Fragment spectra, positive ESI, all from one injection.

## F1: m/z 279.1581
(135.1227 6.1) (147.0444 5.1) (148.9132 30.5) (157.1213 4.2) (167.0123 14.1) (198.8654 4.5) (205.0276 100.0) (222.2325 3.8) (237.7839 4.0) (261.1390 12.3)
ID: Best ion formula, uncertain: C16H23O4+. A better scan would help confirm this. Some main peaks are unassigned, so the spectrum may be mixed. Elutes at 0.1 min.

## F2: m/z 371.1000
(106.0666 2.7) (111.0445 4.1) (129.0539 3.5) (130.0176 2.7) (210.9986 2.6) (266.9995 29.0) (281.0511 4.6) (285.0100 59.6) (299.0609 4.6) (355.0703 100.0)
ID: Reads as siloxane background ion. A better scan would help confirm this. (p = 0.91). Elutes at 0.1 min.

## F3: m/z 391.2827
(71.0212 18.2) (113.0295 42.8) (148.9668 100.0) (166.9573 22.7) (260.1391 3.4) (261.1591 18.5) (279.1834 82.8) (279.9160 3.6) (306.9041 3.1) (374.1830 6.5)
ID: Best ion formula, uncertain: C24H39O4+. A better scan would help confirm this. Some main peaks are unassigned, so the spectrum may be mixed. Elutes at 0.1 min.

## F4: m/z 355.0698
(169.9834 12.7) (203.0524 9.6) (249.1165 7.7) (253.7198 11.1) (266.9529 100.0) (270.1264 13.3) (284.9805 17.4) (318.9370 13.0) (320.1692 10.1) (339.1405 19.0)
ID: Reads as siloxane background ion. A better scan would help confirm this. (p = 0.93). Elutes at 0.2 min.

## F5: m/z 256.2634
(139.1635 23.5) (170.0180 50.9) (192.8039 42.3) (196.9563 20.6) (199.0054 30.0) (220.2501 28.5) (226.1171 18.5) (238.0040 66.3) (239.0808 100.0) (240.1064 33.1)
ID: Best ion formula, uncertain: C16H34NO+. A better scan would help confirm this. Some main peaks are unassigned, so the spectrum may be mixed. Elutes at 0.2 min.

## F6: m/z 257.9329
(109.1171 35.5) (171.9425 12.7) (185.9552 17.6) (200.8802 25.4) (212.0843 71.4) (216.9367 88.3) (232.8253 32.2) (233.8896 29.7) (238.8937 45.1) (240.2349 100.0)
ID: Reads as inorganic or metal-containing ion. (p = 0.65). Elutes at 0.3 min.

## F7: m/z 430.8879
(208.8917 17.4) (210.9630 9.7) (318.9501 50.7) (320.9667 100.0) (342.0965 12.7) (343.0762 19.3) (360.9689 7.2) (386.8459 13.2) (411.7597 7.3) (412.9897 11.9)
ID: Reads as inorganic or metal-containing ion. A better scan would help confirm this. (p = 0.78). Elutes at 0.3 min.

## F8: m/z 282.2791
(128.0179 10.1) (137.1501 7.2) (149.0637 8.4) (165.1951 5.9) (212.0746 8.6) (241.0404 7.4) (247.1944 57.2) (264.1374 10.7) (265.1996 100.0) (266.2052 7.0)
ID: The ion is C18H36NO+. A better scan would help confirm this. Some main peaks are unassigned, so the spectrum may be mixed. Elutes at 0.3 min.

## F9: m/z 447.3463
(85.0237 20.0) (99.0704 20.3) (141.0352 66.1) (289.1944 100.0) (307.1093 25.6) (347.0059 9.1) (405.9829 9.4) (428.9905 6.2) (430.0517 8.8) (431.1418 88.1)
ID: Best ion formula, uncertain: C28H47O4+. A better scan would help confirm this. Some main peaks are unassigned, so the spectrum may be mixed. Elutes at 0.4 min.

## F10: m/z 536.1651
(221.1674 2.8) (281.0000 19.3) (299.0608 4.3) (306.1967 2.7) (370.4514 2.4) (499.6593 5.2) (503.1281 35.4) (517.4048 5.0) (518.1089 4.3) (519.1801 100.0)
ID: Reads as siloxane background ion. A better scan would help confirm this. (p = 0.93). Elutes at 0.4 min.

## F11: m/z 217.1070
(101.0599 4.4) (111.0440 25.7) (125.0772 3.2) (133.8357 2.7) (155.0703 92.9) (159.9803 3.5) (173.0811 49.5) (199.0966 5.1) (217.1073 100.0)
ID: Best ion formula, uncertain: C10H17O5+. This spectrum alone may not be enough to confirm it. (p = 0.67). Elutes at 0.4 min.
Ranked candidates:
bis(2-hydroxyethyl) hexanedioate, O=C(CCCCC(=O)OCCO)OCCO as [M+H-H2O]+ 0.09
Lactone G (AA-DEG), O=C1CCCCC(=O)OCCOCCO1 as [M+H]+ 0.09
6-[2-(2-hydroxyethoxy)ethoxy]-6-oxohexanoic acid, O=C(O)CCCCC(=O)OCCOCCO as [M+H-H2O]+ 0.06
other 0.76
Peak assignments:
101.0599: C5H9O2+
111.0440: C6H7O2+
155.0703: C8H11O3+
173.0811: C8H13O4+
199.0966: C10H15O4+
217.1073: C10H17O5+ precursor

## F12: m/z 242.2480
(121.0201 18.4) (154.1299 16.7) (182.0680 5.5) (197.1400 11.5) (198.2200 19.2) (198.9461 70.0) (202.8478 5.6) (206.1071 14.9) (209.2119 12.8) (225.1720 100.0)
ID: Best ion formula, uncertain: C15H32NO+. A better scan would help confirm this. Some main peaks are unassigned, so the spectrum may be mixed. Elutes at 0.5 min.

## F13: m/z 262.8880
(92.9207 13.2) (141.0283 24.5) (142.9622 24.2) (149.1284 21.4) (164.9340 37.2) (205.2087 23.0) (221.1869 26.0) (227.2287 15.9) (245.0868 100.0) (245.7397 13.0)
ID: Reads as inorganic or metal-containing ion. A better scan would help confirm this. (p = 0.78). Elutes at 0.5 min.

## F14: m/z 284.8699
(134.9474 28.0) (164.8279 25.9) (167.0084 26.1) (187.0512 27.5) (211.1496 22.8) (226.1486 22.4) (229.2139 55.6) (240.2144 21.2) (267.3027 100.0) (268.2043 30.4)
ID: Reads as inorganic or metal-containing ion. A better scan would help confirm this. (p = 0.78). Elutes at 0.5 min.

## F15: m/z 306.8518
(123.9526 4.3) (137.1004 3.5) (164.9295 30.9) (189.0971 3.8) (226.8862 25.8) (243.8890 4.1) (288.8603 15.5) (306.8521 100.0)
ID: Reads as inorganic or metal-containing ion. A better scan would help confirm this. (p = 0.78). Elutes at 0.5 min.

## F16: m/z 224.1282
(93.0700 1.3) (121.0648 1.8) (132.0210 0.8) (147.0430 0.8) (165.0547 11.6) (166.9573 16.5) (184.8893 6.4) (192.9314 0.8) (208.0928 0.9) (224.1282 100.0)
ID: Best ion formula, uncertain: C12H18NO3+. This spectrum alone may not be enough to confirm it. Elutes at 0.6 min.

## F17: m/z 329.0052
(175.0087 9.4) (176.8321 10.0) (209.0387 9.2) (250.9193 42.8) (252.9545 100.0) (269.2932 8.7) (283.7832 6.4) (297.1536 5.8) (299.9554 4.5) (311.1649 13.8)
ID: Reads as inorganic or metal-containing ion. A better scan would help confirm this. (p = 0.78). Elutes at 0.6 min.

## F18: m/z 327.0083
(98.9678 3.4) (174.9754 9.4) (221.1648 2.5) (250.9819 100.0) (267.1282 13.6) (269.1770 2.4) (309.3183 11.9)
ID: Best ion formula, uncertain: C9H19Cl3O4P+. A better scan would help confirm this. Some main peaks are unassigned, so the spectrum may be mixed. Elutes at 0.6 min.

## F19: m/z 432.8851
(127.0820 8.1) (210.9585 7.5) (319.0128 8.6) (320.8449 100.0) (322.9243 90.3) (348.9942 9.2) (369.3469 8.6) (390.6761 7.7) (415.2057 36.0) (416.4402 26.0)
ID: Reads as inorganic or metal-containing ion. A better scan would help confirm this. (p = 0.77). Elutes at 0.7 min.

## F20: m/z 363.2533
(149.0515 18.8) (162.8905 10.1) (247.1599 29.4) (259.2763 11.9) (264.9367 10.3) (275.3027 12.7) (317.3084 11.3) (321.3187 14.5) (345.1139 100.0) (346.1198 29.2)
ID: Best ion formula, uncertain: C22H35O4+. A better scan would help confirm this. Some main peaks are unassigned, so the spectrum may be mixed. Elutes at 0.7 min.

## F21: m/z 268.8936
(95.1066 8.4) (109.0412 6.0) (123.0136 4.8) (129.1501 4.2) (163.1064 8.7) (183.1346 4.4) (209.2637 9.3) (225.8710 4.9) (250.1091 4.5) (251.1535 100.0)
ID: Reads as inorganic or metal-containing ion. A better scan would help confirm this. (p = 0.75). Elutes at 0.7 min.

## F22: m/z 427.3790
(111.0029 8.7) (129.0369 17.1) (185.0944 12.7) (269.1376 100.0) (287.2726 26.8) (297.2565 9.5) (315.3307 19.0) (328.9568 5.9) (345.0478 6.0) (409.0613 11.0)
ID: Best ion formula, uncertain: C26H51O4+. A better scan would help confirm this. Some main peaks are unassigned, so the spectrum may be mixed. Elutes at 0.8 min.

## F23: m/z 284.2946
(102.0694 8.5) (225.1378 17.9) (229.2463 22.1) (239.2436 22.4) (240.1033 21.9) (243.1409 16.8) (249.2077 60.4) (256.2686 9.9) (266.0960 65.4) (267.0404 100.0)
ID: Best ion formula, uncertain: C18H38NO+. Some main peaks are unassigned, so the spectrum may be mixed. Elutes at 0.8 min.

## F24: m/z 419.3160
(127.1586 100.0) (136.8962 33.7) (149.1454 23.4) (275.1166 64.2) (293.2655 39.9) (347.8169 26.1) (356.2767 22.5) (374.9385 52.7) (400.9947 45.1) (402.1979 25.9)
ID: Best ion formula, uncertain: C26H43O4+. A better scan would help confirm this. Some main peaks are unassigned, so the spectrum may be mixed. Elutes at 0.8 min.

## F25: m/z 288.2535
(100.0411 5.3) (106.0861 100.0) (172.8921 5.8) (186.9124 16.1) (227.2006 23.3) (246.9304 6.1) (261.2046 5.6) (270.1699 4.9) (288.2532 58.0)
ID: Best ion formula, uncertain: C16H34NO3+. A better scan would help confirm this. (p = 0.82). Elutes at 0.8 min.
Peak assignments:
106.0861: C4H12NO2+
227.2006: C14H27O2+
288.2532: C16H34NO3+ precursor

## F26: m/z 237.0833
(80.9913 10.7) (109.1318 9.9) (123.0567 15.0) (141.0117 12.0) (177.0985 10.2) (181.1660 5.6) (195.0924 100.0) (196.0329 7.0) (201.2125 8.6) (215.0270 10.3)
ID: Likely calcium adduct ion: CaC8H21O3S+. A better scan would help confirm this. (p = 0.91). Elutes at 0.8 min.

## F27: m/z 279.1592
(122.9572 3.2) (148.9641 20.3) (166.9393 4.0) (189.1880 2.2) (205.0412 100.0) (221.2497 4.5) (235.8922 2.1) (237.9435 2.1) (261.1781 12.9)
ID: Best ion formula, uncertain: C16H23O4+. A better scan would help confirm this. Some main peaks are unassigned, so the spectrum may be mixed. Elutes at 1.1 min.

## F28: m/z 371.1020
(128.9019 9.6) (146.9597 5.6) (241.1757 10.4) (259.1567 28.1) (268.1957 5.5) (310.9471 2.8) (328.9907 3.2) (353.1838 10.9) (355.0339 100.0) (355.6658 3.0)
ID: Reads as siloxane background ion. A better scan would help confirm this. (p = 0.90). Elutes at 1.1 min.

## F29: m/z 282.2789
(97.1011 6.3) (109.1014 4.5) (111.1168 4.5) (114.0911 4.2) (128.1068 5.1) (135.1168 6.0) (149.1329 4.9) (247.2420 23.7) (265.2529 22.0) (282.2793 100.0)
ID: A weak lead: FA 18:1 amide, C18H35NO, [M+H]+. (p = 0.58). Elutes at 1.2 min.
Peak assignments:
97.1011: C7H13+
109.1014: C8H13+
111.1168: C8H15+
114.0911: C6H12NO+
128.1068: C7H14NO+
135.1168: C10H15+
149.1329: C11H17+
247.2420: C18H31+
265.2529: C18H33O+
282.2793: C18H36NO+ precursor

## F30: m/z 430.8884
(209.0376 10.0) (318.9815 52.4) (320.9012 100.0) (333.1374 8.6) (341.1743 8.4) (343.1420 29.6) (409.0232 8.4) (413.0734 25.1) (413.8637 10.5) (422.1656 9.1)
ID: Reads as inorganic or metal-containing ion. A better scan would help confirm this. (p = 0.78). Elutes at 1.3 min.

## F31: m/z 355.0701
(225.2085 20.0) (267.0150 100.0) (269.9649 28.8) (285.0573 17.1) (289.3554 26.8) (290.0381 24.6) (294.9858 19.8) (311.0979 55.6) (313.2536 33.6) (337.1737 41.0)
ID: Reads as siloxane background ion. A better scan would help confirm this. (p = 0.93). Elutes at 1.3 min.

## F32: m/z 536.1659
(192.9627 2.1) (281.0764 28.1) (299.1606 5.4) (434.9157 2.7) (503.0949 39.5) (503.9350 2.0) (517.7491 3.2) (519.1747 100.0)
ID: Reads as siloxane background ion. A better scan would help confirm this. (p = 0.93). Elutes at 1.4 min.

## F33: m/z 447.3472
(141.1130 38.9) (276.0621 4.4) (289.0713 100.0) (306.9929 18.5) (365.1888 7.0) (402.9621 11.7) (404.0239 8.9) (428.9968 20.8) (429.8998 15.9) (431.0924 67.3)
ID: Best ion formula, uncertain: C28H47O4+. A better scan would help confirm this. Some main peaks are unassigned, so the spectrum may be mixed. Elutes at 1.4 min.

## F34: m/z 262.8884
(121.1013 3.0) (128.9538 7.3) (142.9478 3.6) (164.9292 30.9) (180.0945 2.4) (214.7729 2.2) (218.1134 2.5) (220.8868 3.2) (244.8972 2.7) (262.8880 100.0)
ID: Reads as inorganic or metal-containing ion. (p = 0.80). Elutes at 1.5 min.

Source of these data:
Source: Homo sapiens
Acquired on: LTQ Orbitrap Velos
Study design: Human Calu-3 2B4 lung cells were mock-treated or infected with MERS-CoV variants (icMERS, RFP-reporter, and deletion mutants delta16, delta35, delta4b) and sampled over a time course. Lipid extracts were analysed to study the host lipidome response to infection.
Material: Calu-3 2B4 cells
Method: lipidomics, positive mode
Time: 12 hours
Treatment: MERS-CoV delta35 mutant infection
Dataset: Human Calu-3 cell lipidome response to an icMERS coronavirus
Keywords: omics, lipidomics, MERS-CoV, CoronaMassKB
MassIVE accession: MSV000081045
